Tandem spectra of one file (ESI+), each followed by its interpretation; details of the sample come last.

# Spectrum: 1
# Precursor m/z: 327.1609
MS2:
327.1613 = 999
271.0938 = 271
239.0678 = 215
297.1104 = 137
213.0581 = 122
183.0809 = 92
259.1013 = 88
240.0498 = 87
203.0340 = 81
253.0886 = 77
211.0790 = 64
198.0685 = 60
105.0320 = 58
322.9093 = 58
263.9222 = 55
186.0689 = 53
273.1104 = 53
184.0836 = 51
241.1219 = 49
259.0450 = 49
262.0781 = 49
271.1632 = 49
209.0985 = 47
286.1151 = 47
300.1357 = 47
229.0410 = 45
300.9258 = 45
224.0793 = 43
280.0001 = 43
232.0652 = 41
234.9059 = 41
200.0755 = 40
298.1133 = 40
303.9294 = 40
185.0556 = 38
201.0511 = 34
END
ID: Tentative composition C20H23O4+. A better scan would help confirm this. Observed at 5.7 min.

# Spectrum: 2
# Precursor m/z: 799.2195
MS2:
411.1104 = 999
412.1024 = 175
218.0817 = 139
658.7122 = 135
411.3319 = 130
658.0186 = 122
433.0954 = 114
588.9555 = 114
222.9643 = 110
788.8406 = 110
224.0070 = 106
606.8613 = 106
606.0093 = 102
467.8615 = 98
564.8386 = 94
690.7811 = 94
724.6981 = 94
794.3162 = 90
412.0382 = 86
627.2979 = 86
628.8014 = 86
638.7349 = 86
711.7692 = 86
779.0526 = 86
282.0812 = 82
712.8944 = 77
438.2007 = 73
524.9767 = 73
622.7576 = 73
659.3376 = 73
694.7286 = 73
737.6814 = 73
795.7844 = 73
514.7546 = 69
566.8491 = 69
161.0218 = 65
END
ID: Tentative composition C40H40NaO16+. (p = 0.55). Observed at 6.0 min.

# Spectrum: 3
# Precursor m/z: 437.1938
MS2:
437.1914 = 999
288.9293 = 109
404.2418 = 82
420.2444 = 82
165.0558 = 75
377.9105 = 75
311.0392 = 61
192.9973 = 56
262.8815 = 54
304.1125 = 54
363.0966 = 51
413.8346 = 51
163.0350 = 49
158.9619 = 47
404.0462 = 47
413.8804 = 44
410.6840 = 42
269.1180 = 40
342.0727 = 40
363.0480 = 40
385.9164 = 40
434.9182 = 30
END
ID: Tentative composition C24H30NaO6+. This ion alone may not settle the call. Observed at 6.1 min.

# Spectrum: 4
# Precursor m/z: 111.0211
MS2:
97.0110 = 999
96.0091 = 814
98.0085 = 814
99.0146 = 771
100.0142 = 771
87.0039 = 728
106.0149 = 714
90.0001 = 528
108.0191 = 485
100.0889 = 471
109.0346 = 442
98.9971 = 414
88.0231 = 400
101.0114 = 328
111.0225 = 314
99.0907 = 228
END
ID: Small ions: 96.0091 C4H2NO2+. Observed at 7.8 min.

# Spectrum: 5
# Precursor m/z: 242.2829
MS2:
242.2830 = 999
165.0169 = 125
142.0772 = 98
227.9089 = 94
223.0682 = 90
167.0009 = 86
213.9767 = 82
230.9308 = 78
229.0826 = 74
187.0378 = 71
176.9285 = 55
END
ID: Tentative composition C16H36N+. Observed at 8.1 min.

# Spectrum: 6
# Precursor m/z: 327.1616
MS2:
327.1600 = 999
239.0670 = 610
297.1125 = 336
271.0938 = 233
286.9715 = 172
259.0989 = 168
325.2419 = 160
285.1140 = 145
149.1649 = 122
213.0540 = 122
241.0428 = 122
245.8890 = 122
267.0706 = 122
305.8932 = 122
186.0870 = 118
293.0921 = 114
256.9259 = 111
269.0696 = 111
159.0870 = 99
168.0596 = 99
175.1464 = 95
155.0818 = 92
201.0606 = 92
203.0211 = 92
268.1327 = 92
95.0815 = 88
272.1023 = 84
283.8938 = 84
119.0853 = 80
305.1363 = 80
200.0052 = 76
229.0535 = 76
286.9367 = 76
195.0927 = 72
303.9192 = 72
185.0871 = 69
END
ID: The ion is C20H23O4+. A better scan would help confirm this. Observed at 9.0 min.

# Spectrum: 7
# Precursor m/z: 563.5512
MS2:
282.2790 = 999 [C18H36NO+]
283.2797 = 165
304.2603 = 165 [C20H34NO+]
282.2369 = 143
337.1105 = 127
281.0825 = 110
233.1782 = 102
149.1379 = 99
247.2459 = 99
265.2516 = 91 [C18H33O+]
125.0986 = 88
184.1959 = 85
337.0558 = 85
128.1060 = 80 [C7H14NO+]
220.9320 = 77
447.8533 = 77
84.0545 = 74
239.8285 = 74
300.9314 = 74
439.9602 = 72
521.1312 = 72
150.1383 = 69
223.2080 = 66
111.1190 = 63
167.0825 = 63
284.8163 = 61
558.7906 = 61
194.1115 = 58
561.2516 = 58
121.1001 = 55 [C9H13+]
226.0713 = 55
265.1868 = 55
319.9630 = 55
475.4909 = 55 [C33H63O+ (C3H8N2O lost)]
493.7158 = 55
265.2220 = 52
END
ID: The ion is C36H71N2O2+. A better scan would help confirm this. (p = 0.98). Observed at 9.4 min.

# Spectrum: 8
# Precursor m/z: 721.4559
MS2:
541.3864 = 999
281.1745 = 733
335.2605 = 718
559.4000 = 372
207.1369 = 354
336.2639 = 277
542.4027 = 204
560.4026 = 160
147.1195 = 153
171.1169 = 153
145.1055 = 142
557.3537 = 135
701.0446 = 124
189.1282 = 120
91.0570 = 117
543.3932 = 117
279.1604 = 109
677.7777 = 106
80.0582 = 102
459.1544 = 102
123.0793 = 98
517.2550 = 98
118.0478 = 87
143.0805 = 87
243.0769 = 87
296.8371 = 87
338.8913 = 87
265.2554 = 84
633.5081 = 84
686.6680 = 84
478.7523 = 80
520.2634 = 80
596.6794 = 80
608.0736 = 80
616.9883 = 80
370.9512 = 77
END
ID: Mass differences fit C6H10O5 to 559.4000. Small ions: 171.1169 C13H15+. Observed at 9.4 min.

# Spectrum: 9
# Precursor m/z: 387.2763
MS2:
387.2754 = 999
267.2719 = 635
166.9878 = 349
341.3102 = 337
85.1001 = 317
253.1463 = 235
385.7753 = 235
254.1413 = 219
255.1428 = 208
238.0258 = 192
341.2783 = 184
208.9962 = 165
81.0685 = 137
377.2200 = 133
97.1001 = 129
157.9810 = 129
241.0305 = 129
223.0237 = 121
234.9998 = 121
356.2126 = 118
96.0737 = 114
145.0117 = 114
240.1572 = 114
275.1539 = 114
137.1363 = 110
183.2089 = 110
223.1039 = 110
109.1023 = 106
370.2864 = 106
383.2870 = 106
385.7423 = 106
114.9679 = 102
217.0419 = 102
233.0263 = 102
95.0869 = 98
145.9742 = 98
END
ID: Small ions: 109.1023 C8H13+, 97.1001 C7H13+, 85.1001 C6H13+. Observed at 10.4 min.

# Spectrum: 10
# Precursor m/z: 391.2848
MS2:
149.0231 = 999 [C8H5O3+]
113.1309 = 134 [C8H17+]
167.0287 = 134
279.1511 = 104
342.1313 = 67
386.9489 = 67
348.7852 = 58
82.9439 = 54
389.1190 = 54
288.0603 = 52
331.0298 = 52
374.1011 = 52
366.9972 = 50
89.0573 = 48
107.9685 = 48
166.0625 = 48
80.9455 = 46
368.2793 = 46
325.0468 = 44
320.8641 = 38
372.3232 = 38
345.7678 = 33
366.7909 = 33
306.8133 = 31
361.0311 = 31
321.9863 = 29
150.0255 = 25
END
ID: Likely formula C24H38O4 ([M+H]+, ion C24H39O4+). (p = 0.90). Observed at 11.4 min.
Candidates for C24H38O4 [M+H]+, with the chance of each: Dioctyl Phthalate, CCCCCCCCOC(=O)c1ccccc1C(=O)OCCCCCCCC: 0.06; 2-hexadecoxycarbonylbenzoic acid, CCCCCCCCCCCCCCCCOC(=O)c1ccccc1C(=O)O: 0.04; not listed: 0.90

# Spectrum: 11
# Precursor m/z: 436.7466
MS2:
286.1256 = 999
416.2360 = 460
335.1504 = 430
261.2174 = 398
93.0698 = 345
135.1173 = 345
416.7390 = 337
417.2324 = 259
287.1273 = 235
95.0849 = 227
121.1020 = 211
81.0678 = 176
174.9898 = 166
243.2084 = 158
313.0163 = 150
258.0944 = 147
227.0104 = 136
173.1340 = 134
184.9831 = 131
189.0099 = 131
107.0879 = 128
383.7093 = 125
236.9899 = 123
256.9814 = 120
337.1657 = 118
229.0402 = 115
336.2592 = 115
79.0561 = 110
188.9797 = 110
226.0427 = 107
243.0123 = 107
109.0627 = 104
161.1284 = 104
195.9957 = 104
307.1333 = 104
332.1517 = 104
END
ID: Mass differences fit HF to 416.7390. Small ions: 135.1173 C10H15+, 121.1020 C9H13+, 93.0698 C7H9+. Observed at 12.1 min.

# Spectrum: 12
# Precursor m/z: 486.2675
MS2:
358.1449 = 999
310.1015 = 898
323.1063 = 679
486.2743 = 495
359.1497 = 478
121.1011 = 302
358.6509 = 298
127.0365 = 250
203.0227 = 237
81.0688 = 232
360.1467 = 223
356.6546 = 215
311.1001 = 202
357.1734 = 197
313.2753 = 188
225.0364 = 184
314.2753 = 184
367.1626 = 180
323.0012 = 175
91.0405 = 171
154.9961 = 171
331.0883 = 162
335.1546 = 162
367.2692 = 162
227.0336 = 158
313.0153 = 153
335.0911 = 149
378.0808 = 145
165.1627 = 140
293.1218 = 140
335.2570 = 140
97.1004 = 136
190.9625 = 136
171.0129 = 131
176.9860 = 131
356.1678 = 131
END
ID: Small ions: 121.1011 C9H13+, 97.1004 C7H13+. Observed at 12.2 min.

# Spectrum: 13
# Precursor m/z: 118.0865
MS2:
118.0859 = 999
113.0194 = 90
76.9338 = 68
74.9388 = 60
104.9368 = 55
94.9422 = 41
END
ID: Tentative composition C5H12NO2+. Observed at 12.7 min.

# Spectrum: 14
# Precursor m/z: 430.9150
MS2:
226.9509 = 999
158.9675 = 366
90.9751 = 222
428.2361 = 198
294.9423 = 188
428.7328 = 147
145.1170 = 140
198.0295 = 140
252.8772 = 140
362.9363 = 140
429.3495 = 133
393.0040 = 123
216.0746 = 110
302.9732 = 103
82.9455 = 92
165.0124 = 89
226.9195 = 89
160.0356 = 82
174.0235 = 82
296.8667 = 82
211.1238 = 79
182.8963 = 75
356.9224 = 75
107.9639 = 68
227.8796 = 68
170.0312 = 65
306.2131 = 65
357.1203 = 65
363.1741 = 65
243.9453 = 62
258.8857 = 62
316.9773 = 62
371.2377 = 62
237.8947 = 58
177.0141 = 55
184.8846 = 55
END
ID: Likely inorganic or metal-containing ion. A better scan would help confirm this. (p = 0.74). Observed at 14.0 min.

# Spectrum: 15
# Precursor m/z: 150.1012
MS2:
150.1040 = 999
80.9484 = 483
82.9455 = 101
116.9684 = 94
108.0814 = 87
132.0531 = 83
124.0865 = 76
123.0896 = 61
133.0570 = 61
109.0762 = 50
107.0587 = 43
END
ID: Mass differences fit HCN to 123.0896. Small ions: 109.0762 C6H9N2+. Observed at 14.2 min.

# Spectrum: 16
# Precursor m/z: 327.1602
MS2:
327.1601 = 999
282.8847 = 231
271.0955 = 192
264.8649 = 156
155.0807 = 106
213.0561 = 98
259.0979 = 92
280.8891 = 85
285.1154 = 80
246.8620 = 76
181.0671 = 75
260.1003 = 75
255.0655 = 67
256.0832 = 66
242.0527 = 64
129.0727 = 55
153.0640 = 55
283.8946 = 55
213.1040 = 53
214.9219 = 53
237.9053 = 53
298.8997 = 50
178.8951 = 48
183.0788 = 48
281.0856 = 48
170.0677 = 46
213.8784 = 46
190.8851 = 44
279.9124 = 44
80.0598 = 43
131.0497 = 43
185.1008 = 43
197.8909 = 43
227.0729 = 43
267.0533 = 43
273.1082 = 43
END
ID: Tentative composition C20H23O4+. A better scan would help confirm this. Observed at 15.0 min.

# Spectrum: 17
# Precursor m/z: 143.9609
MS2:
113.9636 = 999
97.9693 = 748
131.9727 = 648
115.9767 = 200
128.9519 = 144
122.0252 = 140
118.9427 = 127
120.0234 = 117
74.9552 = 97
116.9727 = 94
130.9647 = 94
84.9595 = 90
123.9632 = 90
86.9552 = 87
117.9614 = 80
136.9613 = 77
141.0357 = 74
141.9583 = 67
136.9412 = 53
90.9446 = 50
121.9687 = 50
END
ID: Likely inorganic or metal-containing ion. (p = 0.80). Observed at 15.0 min.

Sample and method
Organism: Citrus sinensis
Instrument: maXis 4G
Study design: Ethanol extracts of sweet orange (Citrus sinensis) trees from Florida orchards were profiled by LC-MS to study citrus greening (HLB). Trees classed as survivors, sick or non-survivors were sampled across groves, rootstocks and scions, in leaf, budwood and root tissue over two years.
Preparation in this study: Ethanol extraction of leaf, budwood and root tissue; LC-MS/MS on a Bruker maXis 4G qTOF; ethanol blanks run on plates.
Sample metadata: genotype: rootstock Swingle; disease rating: 1; setting: orchard grove; material: Leaf; strain: Hamlin scion; health: Survivor; extract: ethanol
Project: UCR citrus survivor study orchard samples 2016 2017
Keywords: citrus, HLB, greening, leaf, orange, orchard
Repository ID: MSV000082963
